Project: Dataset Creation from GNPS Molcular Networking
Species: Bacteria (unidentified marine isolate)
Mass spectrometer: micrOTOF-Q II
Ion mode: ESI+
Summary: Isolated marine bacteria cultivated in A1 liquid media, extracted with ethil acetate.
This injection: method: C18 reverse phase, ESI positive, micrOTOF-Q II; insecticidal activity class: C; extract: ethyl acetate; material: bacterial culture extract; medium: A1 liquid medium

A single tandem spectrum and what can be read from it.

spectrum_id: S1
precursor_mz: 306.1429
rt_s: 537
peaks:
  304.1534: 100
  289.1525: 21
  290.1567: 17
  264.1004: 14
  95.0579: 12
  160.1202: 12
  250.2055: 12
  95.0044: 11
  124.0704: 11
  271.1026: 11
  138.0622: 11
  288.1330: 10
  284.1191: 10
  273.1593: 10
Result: Precursor loses H2O to 288.1330, H2O + NH3 to 271.1026. No confident formula. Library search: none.
